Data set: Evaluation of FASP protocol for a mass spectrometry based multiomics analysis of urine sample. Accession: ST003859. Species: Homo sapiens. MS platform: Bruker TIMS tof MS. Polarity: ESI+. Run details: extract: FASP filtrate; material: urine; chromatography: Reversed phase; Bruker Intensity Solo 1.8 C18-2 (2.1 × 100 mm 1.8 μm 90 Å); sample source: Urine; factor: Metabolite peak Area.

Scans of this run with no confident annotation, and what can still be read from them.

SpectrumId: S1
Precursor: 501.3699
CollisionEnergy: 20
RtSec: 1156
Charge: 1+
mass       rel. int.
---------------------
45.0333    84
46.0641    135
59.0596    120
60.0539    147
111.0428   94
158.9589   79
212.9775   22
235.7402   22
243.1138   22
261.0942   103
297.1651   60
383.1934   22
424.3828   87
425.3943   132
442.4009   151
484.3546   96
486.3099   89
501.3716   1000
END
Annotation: By mass alone: 59.0596 C2H7N2+, 46.0641 C2H8N+, 45.0333 C2H5O+. Formula: undetermined. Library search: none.

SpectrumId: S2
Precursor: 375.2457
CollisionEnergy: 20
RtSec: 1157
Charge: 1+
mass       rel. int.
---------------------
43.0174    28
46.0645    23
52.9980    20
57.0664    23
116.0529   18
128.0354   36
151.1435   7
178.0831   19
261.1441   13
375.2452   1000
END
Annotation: By mass alone: 46.0645 C2H8N+, 43.0174 C2H3O+. Formula: undetermined. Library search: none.

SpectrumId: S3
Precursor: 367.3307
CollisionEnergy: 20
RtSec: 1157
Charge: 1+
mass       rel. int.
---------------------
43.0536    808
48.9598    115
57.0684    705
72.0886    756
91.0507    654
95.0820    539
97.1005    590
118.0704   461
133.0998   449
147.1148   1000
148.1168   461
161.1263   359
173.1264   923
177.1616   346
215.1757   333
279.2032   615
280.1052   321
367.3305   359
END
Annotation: By mass alone: 97.1005 C7H13+, 57.0684 C4H9+, 43.0536 C3H7+. Candidate ion formulas, none certain: C22H43N2O2+ (58% of fragment height). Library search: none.

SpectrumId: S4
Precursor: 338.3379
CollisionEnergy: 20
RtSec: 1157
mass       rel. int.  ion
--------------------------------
41.0380    324        C3H5+
43.0570    434
44.0172    197
53.0369    364        C4H5+
55.0533    1000       C4H7+
61.0381    220
67.0579    52
69.0690    642        C5H9+
100.9560   52
109.9933   52
132.1624   52
164.8903   52
184.1662   243
198.1986   52
198.8519   52
228.2142   52
240.9033   214
321.3062   295
END
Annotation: Tentative composition C22H44NO+. This scan alone may not settle the call.

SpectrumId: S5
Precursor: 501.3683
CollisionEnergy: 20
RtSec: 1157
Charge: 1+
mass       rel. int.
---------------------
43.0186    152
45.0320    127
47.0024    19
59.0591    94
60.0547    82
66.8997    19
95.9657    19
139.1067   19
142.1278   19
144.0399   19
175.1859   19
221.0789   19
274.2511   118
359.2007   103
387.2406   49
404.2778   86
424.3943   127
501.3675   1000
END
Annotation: By mass alone: 59.0591 C2H7N2+, 45.0320 C2H5O+, 43.0186 C2H3O+. Formula: undetermined. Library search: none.

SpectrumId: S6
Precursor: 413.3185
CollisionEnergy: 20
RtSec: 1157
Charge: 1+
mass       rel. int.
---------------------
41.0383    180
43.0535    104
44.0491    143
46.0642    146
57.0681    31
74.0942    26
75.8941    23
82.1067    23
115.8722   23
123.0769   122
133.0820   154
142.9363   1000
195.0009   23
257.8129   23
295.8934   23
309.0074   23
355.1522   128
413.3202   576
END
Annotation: By mass alone: 46.0642 C2H8N+, 44.0491 C2H6N+, 43.0535 C3H7+, 41.0383 C3H5+. Formula: undetermined. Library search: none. The spectrum may be mixed.

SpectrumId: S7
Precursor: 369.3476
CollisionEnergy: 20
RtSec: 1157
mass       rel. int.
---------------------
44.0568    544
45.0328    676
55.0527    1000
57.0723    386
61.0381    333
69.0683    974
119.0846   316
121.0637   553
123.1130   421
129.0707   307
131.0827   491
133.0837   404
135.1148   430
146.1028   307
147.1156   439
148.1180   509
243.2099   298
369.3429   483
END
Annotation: By mass alone: 69.0683 C5H9+, 55.0527 C4H7+, 45.0328 C2H5O+. Candidate ion formulas, none certain: C22H45N2O2+ (65% of fragment height). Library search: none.

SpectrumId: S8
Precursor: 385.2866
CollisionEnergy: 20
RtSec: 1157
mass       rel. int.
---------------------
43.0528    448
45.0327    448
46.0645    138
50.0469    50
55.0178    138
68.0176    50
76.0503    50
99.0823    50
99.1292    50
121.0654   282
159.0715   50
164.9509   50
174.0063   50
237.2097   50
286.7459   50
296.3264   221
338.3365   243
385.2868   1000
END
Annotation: By mass alone: 55.0178 C3H3O+, 46.0645 C2H8N+, 45.0327 C2H5O+, 43.0528 C3H7+. Formula: undetermined. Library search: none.

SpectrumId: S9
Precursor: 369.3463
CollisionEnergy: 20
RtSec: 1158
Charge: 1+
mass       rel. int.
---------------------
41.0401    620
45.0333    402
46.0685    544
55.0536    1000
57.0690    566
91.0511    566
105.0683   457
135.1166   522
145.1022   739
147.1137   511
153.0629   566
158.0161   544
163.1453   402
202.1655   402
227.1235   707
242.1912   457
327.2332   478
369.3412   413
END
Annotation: By mass alone: 135.1166 C10H15+, 57.0690 C4H9+, 55.0536 C4H7+, 45.0333 C2H5O+, 41.0401 C3H5+. Formula: undetermined. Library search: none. The spectrum may be mixed.

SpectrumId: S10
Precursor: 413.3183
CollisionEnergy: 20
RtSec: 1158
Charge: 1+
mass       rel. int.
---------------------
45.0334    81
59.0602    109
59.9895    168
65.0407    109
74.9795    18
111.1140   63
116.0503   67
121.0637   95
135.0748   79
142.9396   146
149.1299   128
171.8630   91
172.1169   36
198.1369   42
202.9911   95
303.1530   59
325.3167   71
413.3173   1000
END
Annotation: By mass alone: 59.0602 C2H7N2+, 45.0334 C2H5O+. Formula: undetermined. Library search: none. The spectrum may be mixed.

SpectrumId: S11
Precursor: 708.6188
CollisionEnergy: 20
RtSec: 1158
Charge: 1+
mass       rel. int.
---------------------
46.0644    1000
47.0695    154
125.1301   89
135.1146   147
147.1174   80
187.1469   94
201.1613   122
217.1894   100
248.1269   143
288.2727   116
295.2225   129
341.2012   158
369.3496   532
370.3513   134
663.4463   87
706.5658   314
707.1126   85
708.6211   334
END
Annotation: By mass alone: 125.1301 C9H17+, 46.0644 C2H8N+. Formula: undetermined. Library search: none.

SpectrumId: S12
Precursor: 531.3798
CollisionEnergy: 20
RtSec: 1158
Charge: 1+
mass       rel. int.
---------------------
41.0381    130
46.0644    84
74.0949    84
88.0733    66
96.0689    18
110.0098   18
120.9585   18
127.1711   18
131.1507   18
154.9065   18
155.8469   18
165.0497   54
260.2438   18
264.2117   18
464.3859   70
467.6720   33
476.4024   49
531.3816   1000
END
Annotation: By mass alone: 74.0949 C4H12N+, 46.0644 C2H8N+, 41.0381 C3H5+. Formula: undetermined. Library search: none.

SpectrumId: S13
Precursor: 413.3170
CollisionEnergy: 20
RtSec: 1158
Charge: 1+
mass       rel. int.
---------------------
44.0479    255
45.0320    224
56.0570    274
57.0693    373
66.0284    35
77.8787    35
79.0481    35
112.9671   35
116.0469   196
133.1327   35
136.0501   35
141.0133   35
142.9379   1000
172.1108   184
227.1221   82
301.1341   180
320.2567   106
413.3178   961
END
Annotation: By mass alone: 57.0693 C4H9+, 45.0320 C2H5O+, 44.0479 C2H6N+. Formula: undetermined. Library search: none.

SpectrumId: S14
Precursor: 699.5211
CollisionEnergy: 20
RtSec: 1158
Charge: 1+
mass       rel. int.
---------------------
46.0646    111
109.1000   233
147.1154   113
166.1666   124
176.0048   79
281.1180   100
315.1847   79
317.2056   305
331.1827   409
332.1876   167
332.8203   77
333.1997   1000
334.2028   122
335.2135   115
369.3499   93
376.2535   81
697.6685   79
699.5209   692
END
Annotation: By mass alone: 46.0646 C2H8N+. Formula: undetermined. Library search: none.

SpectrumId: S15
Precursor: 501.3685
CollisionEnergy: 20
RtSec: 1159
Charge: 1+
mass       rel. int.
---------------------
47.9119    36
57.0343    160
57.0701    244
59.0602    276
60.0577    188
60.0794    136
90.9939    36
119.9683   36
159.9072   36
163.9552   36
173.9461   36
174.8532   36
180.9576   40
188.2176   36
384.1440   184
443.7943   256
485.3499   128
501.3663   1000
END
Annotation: By mass alone: 60.0794 C3H10N+, 59.0602 C2H7N2+, 57.0701 C4H9+, 57.0343 C3H5O+. Formula: undetermined. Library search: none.

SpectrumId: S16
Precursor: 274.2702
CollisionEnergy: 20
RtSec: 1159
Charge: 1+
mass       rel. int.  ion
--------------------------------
41.0378    217        C3H5+
41.0437    71
41.9063    17
43.0536    84         C3H7+
43.9920    17
57.0694    161        C4H9+
58.0635    64         C3H8N+
63.8902    17
70.0640    64         C4H8N+
71.9113    17
77.8981    17
101.9026   17
104.0782   17
106.0838   45         C4H12NO2+ loss of C12H24
108.0503   17
166.2007   17
256.2586   135
274.2705   1000       precursor
END
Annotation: C16H36NO2+; most likely C16H35NO2 as [M+H]+. No structure assigned. This scan alone may not settle the call.

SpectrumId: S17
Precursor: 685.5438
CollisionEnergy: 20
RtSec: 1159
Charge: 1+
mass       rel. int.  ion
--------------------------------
69.0705    14
109.0980   33
135.1150   19
149.1549   14
161.1296   24
162.1333   14
301.2078   16
317.2047   664        C18H30NaO3+
318.2073   155
319.2179   30
619.5350   14
685.5443   1000       precursor
END
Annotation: C45H74NaO3+; most likely C45H74O3 as [M+Na]+. No structure assigned. Class: Steroids and steroid derivatives.

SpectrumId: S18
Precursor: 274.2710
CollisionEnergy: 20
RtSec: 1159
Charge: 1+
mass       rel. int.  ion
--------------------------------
46.0651    133        C2H8N+
57.0697    315        C4H9+
70.0650    179        C4H8N+
82.8833    23
112.1167   23
129.0887   100        C7H13O2+ loss of C9H23N
154.1562   23
169.0535   62
184.1003   23
203.0226   123
215.2359   23         C14H31O+ loss of C2H5NO
247.9408   23
248.9516   23
269.3149   23
272.2179   28
274.2713   1000       precursor
END
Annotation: C16H36NO2+; most likely C16H35NO2 as [M+H]+. No structure assigned. This scan alone may not settle the call.

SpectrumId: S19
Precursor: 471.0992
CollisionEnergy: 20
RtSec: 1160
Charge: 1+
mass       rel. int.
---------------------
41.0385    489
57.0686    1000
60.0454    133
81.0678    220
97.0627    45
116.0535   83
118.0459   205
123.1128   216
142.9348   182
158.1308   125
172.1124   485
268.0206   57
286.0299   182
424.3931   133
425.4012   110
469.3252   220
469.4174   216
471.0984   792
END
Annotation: By mass alone: 60.0454 C2H6NO+, 57.0686 C4H9+, 41.0385 C3H5+. Formula: undetermined. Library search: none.

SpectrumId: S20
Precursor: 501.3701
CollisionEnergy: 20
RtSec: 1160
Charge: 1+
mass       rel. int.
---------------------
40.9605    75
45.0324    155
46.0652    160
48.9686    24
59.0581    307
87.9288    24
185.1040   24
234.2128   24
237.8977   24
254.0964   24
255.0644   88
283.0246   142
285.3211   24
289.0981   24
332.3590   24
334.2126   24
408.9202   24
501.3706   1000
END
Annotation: By mass alone: 46.0652 C2H8N+, 45.0324 C2H5O+. Formula: undetermined. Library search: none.

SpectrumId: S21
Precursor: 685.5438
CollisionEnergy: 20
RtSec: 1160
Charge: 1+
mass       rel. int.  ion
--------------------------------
147.1143   48
149.1301   15
316.2442   15
317.2047   667        C18H30NaO3+
318.2074   139
319.2118   85
369.3443   18
672.9260   13
685.5449   1000       precursor
END
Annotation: C45H74NaO3+; most likely C45H74O3 as [M+Na]+. No structure assigned.

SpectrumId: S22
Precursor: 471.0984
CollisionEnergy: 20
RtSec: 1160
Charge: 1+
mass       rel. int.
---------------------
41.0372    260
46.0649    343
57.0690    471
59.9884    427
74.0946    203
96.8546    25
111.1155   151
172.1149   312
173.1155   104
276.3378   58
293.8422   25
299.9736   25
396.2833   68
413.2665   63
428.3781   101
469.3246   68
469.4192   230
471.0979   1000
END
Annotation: By mass alone: 111.1155 C8H15+, 74.0946 C4H12N+, 57.0690 C4H9+, 46.0649 C2H8N+, 41.0372 C3H5+. Formula: undetermined. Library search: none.

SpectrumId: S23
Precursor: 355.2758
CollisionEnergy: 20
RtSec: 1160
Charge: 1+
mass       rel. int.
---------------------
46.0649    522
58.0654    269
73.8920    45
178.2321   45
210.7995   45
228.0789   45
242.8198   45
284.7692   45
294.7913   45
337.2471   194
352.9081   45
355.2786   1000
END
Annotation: By mass alone: 58.0654 C3H8N+, 46.0649 C2H8N+. Formula: undetermined. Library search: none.

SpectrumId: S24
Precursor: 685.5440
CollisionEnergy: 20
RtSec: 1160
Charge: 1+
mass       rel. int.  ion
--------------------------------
93.0682    14
135.1169   15
147.1101   14
187.1461   22
245.2212   14
281.0501   15
301.2080   14
317.2049   684        C18H30NaO3+
318.2065   90
319.2201   69         C18H32NaO3+
685.5438   1000       precursor
END
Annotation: C45H74NaO3+; most likely C45H74O3 as [M+Na]+. No structure assigned. Class: Steroids and steroid derivatives.

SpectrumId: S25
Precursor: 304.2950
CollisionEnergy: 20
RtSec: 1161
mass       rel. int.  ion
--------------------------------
40.0255    303
40.9926    63
43.0413    338
55.0539    310        C4H7+
59.0797    63
78.9908    63
122.1038   63
212.2337   613        C14H30N+ loss of C7H8
258.0804   63
261.3276   63
271.1701   63
281.7852   63
304.2946   1000
END
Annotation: Composition C21H38N+; not identified further. This scan alone may not settle the call.
